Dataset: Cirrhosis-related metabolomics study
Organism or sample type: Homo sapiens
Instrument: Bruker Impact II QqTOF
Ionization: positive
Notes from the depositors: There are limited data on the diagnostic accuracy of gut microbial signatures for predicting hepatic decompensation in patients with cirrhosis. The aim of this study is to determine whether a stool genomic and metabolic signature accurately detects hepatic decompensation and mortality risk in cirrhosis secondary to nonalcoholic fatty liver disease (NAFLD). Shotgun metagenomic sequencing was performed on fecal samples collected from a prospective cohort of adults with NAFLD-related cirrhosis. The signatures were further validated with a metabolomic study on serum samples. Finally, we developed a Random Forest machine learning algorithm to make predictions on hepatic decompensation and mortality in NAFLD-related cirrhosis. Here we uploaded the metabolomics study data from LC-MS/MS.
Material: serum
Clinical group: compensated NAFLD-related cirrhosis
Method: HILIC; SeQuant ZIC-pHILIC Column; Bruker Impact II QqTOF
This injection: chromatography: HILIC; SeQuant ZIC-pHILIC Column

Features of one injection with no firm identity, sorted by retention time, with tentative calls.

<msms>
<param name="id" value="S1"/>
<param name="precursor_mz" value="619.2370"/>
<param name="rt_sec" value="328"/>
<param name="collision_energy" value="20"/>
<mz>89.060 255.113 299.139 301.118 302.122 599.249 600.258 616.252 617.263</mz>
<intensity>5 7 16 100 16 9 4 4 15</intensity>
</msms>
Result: Candidate ion formulas, none certain: C29H40NaO13+, score 0.23. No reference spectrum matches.

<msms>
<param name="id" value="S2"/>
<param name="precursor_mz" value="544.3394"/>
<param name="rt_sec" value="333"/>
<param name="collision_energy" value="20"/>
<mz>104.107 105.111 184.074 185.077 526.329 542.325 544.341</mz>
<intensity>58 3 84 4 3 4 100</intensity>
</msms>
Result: Likely the lipid LPC 20:4 (C28H50NO7P, [M+H]+). Confidence 0.88.
Peaks: 104.107 C5H14NO+; 184.074 C5H15NO4P+; 526.329 C28H49NO6P+ (H2O lost); 544.341 C28H51NO7P+ precursor

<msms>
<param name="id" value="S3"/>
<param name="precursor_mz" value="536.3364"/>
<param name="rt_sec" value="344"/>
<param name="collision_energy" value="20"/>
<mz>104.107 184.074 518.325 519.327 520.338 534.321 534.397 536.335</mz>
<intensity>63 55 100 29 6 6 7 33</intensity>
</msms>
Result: Ion C26H51NO8P+, likely [M+H]+ of C26H50NO8P; structure open. Likely class: Glycerophospholipids. Confidence 0.81.
Peaks: 104.107 C5H14NO+; 184.074 C5H15NO4P+; 518.325 C26H49NO7P+ (H2O lost); 536.335 C26H51NO8P+ precursor

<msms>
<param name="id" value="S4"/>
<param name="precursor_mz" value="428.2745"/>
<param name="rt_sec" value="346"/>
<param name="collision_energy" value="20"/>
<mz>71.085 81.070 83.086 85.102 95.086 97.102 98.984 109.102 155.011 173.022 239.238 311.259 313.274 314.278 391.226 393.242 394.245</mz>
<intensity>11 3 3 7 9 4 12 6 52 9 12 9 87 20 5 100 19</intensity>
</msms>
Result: Likely the lipid LPA 16:0 (C19H39O7P, [M+NH4]+). Confidence 0.76.
Peaks: 71.085 C5H11+; 85.102 C6H13+; 95.086 C7H11+; 98.984 H4O4P+; 109.102 C8H13+; 173.022 C3H10O6P+; 239.238 C16H31O+ (C3H12NO6P lost); 393.242 C19H38O6P+ (H2O + NH3 lost)

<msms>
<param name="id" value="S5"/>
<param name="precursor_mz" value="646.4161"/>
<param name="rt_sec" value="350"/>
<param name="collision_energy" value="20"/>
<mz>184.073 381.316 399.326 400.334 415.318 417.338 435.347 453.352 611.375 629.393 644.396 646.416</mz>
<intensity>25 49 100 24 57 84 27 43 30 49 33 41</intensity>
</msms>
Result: Ion formula probably C33H60NO11+.

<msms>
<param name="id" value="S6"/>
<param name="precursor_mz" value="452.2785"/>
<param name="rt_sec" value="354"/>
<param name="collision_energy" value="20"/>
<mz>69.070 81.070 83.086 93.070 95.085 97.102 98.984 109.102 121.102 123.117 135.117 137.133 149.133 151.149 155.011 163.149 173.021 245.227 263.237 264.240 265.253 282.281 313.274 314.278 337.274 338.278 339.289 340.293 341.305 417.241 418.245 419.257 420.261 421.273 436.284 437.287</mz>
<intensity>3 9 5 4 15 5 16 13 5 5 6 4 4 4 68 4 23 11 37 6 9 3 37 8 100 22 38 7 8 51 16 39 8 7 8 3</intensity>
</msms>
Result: Ion formula probably C21H43NO7P+. Likely class: Glycerophospholipids. Confidence 0.73.
Peaks: 81.070 C6H9+; 83.086 C6H11+; 93.070 C7H9+; 95.085 C7H11+; 97.102 C7H13+; 98.984 H4O4P+; 109.102 C8H13+; 121.102 C9H13+; 123.117 C9H15+; 135.117 C10H15+; 155.011 C3H8O5P+; 163.149 C12H19+; 173.021 C3H10O6P+; 245.227 C18H29+; 263.237 C18H31O+ (C3H12NO6P lost); 265.253 C18H33O+ (C3H10NO6P lost); 313.274 C19H37O3+ (C2H6NO4P lost); 417.241 C21H38O6P+ (H2O + NH3 lost)

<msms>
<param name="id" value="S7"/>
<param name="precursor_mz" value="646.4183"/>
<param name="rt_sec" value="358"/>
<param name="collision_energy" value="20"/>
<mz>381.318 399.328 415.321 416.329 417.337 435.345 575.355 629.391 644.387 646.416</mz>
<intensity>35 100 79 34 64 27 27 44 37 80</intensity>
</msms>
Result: Ion formula probably C33H60NO11+.

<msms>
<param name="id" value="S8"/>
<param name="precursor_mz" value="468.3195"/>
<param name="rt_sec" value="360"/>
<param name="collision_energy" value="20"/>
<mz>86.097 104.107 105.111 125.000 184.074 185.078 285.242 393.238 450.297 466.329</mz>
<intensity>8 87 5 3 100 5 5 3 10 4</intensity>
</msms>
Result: Fragments with one fitting formula: 104.107 C5H14NO+, 86.097 C5H12N+. Formula: undetermined. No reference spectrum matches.

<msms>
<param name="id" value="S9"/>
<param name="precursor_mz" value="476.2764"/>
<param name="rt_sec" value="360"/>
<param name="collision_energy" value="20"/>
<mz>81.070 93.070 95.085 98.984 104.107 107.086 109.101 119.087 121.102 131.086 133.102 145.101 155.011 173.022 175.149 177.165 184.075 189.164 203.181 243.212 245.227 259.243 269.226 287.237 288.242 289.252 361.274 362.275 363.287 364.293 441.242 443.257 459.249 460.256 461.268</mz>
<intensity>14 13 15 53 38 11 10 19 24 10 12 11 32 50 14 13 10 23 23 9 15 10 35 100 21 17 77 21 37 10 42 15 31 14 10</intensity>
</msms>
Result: Ion formula probably C23H43NO7P+. Confidence 0.78.
Peaks: 81.070 C6H9+; 93.070 C7H9+; 95.085 C7H11+; 98.984 H4O4P+; 107.086 C8H11+; 109.101 C8H13+; 119.087 C9H11+; 121.102 C9H13+; 131.086 C10H11+; 133.102 C10H13+; 145.101 C11H13+; 175.149 C13H19+; 177.165 C13H21+; 189.164 C14H21+; 203.181 C15H23+; 243.212 C18H27+; 245.227 C18H29+; 259.243 C19H31+; 269.226 C20H29+; 287.237 C20H31O+ (C3H12NO6P lost); 289.252 C20H33O+ (C3H10NO6P lost); 441.242 C23H38O6P+ (H2O + NH3 lost); 459.249 C23H40O7P+ (NH3 lost)

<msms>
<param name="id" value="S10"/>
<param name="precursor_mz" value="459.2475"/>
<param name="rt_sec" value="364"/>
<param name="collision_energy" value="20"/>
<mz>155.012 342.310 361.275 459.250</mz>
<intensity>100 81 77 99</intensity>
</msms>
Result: Ion formula probably C21H41NaO7P+. This ion alone may not settle the call.

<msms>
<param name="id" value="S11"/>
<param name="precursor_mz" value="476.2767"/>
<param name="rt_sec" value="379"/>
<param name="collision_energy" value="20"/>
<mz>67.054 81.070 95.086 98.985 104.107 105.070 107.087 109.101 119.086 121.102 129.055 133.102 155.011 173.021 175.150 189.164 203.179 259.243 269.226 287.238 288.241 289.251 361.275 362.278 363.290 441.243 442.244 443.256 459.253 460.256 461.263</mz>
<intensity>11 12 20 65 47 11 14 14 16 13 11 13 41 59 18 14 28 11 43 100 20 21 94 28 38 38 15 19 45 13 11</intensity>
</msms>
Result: Ion formula probably C23H43NO7P+. Confidence 0.78.
Peaks: 67.054 C5H7+; 81.070 C6H9+; 95.086 C7H11+; 98.985 H4O4P+; 105.070 C8H9+; 107.087 C8H11+; 109.101 C8H13+; 119.086 C9H11+; 121.102 C9H13+; 129.055 C6H9O3+; 133.102 C10H13+; 155.011 C3H8O5P+; 173.021 C3H10O6P+; 175.150 C13H19+; 189.164 C14H21+; 203.179 C15H23+; 259.243 C19H31+; 269.226 C20H29+; 287.238 C20H31O+ (C3H12NO6P lost); 289.251 C20H33O+ (C3H10NO6P lost); 441.243 C23H38O6P+ (H2O + NH3 lost); 459.253 C23H40O7P+ (NH3 lost)

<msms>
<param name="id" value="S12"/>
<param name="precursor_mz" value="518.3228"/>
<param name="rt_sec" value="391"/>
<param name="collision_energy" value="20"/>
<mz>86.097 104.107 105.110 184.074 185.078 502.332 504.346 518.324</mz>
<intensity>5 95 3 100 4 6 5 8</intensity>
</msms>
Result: Ion C26H49NO7P+, likely [M+H]+ of C26H48NO7P; structure open. Likely class: Glycerophospholipids. Confidence 0.89.
Peaks: 86.097 C5H12N+; 104.107 C5H14NO+; 518.324 C26H49NO7P+ precursor

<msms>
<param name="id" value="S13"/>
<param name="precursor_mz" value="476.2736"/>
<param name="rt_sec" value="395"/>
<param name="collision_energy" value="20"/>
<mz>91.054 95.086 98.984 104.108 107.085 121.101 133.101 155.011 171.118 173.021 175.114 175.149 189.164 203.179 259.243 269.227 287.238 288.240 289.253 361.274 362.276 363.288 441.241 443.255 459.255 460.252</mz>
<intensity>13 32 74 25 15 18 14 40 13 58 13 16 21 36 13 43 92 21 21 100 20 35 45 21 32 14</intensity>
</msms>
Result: Ion formula probably C21H44NNaO7P+. This ion alone may not settle the call. Confidence 0.79.
Peaks: 91.054 C7H7+; 95.086 C7H11+; 104.108 C5H14NO+; 121.101 C9H13+; 133.101 C10H13+; 171.118 C13H15+; 175.114 C12H15O+; 175.149 C13H19+

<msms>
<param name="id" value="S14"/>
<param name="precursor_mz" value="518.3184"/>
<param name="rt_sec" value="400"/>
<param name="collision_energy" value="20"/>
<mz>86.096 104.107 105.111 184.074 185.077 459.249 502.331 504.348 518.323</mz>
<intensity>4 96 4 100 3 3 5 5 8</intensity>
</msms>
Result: Ion C26H49NO7P+, likely [M+H]+ of C26H48NO7P; structure open. Likely class: Glycerophospholipids. Confidence 0.89.
Peaks: 86.096 C5H12N+; 104.107 C5H14NO+; 518.323 C26H49NO7P+ precursor

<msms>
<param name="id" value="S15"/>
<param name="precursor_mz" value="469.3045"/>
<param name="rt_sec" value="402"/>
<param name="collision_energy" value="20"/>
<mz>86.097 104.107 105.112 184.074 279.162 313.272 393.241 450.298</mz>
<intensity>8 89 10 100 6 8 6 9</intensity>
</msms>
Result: Fragments with one fitting formula: 104.107 C5H14NO+, 86.097 C5H12N+. Formula: undetermined. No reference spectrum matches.

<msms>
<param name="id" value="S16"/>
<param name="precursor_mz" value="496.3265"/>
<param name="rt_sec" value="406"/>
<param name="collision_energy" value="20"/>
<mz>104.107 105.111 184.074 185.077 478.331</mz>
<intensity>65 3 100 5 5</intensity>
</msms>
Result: Fragments with one fitting formula: 104.107 C5H14NO+. Candidate ion formulas, none certain: C25H47NNaO7+, score 0.09. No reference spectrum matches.
